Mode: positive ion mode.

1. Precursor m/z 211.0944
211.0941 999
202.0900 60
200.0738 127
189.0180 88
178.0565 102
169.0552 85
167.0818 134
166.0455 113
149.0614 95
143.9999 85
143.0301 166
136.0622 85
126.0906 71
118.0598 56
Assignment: Ion formula C9H16NaO4+; adduct and structure open. This ion alone may not settle the call. Retention 4.5 min.

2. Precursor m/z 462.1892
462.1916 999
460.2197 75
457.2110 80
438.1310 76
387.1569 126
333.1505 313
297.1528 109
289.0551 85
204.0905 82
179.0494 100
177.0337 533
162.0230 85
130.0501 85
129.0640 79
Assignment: Likely formula C19H31N3O8S ([M+H]+, ion C19H32N3O8S+). Likely class: Carboxylic acids and derivatives. This scan alone may not settle the call. Retention 4.5 min.
Fragment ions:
m/z 462.1916 precursor
m/z 333.1505 C14H25N2O5S+
m/z 297.1528 C16H25O3S+
m/z 289.0551 C9H11N3O8+•
m/z 204.0905 C11H12N2O2+•
m/z 162.0230 C5H8NO3S+
m/z 130.0501 C5H8NO3+

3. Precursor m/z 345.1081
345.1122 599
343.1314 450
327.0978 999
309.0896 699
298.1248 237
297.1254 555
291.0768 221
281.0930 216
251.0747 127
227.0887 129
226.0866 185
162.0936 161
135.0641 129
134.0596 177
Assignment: Losses from the precursor: H2O to 327.0978, 3 H2O to 291.0768, CH2O2 + H2O to 281.0930. Retention 4.5 min.

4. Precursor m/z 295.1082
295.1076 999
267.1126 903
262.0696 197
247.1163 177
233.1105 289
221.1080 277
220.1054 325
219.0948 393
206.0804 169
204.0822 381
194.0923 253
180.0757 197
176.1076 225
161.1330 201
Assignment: Likely formula C17H14N2O3 ([M+H]+, ion C17H15N2O3+). Retention 4.7 min.

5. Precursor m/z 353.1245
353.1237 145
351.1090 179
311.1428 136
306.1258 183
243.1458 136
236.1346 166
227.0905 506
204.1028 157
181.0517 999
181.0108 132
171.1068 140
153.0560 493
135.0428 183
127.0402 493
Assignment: Fragments with one fitting formula: 127.0402 C6H7O3+. Retention 4.8 min.

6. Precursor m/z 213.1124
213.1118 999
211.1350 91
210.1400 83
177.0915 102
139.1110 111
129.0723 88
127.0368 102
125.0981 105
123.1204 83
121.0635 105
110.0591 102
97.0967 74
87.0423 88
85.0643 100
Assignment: Best ion formula, uncertain: C11H17O4+. Retention 4.8 min.

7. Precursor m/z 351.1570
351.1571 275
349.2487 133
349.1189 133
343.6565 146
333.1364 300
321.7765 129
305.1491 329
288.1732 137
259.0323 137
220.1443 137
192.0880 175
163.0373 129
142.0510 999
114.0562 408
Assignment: Fragments with one fitting formula: 142.0510 C6H8NO3+, 114.0562 C5H8NO2+. Retention 4.9 min.

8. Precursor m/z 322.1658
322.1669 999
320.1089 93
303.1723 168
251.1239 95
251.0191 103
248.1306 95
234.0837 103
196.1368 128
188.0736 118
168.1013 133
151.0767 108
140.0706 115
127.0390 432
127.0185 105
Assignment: Best ion formula, uncertain: C17H24NO5+. Retention 4.9 min.

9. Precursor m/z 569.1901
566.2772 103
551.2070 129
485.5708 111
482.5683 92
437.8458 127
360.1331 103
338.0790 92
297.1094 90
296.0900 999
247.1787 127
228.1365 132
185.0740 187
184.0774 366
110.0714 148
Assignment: Fragments with one fitting formula: 110.0714 C5H8N3+. Retention 5.0 min.

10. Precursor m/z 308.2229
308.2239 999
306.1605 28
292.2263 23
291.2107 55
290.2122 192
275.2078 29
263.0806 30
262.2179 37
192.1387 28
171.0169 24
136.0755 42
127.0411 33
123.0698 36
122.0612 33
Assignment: Likely formula C18H29NO3 ([M+H]+, ion C18H30NO3+). Retention 5.3 min.
Fragment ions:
m/z 308.2239 precursor
m/z 290.2122 C18H28NO2+
m/z 262.2179 C17H28NO+
m/z 192.1387 C12H18NO+
m/z 136.0755 C8H10NO+
m/z 127.0411 C9H5N+•
m/z 122.0612 C7H8NO+
Candidates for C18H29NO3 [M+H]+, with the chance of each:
O=C(O)CC1(CN2CC3(CCCCC3)CC2=O)CCCCC1 38%
1-hydroxy-12-(5-hydroxy-6-methylpyridin-2-yl)dodecan-6-one, Cc1nc(CCCCCCC(=O)CCCCCO)ccc1O 12%
other 50%

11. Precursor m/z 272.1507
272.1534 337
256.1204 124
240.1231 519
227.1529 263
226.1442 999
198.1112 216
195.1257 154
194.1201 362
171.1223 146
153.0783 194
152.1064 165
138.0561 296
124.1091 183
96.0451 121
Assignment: Best ion formula, uncertain: C13H22NO5+. Retention 5.3 min.
Fragment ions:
m/z 240.1231 C12H18NO4+
m/z 226.1442 C12H20NO3+
m/z 153.0783 C8H11NO2+•
m/z 152.1064 C9H14NO+
m/z 138.0561 C7H8NO2+
m/z 96.0451 C5H6NO+

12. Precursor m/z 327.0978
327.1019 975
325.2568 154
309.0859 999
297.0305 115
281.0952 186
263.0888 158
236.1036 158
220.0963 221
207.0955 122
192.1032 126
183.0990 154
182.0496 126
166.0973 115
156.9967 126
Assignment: Losses from the precursor: H2O to 309.0859. Fragments with one fitting formula: 166.0973 C8H12N3O+. Retention 5.3 min.

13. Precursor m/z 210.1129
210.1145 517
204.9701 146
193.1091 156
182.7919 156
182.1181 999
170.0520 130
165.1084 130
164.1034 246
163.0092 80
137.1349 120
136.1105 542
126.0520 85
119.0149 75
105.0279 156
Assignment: Best ion formula, uncertain: C11H16NO3+. The call may need more than this one scan. Retention 5.7 min.

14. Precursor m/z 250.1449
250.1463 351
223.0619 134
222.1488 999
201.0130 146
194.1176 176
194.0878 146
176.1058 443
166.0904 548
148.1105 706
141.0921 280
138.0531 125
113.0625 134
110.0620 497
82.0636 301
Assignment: Best ion formula, uncertain: C14H20NO3+. Retention 5.9 min.

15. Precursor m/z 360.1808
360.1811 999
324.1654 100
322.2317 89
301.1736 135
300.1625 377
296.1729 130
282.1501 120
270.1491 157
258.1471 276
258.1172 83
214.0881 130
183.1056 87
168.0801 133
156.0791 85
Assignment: Best ion formula, uncertain: C20H26NO5+. This scan alone may not settle the call. Retention 5.9 min.

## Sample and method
Species: Mus musculus
Acquired on: maXis
Treatment: poly I:C, no Streptococcus
Material: liver
Project: CalTech murine model autism study 2nd set
Tags: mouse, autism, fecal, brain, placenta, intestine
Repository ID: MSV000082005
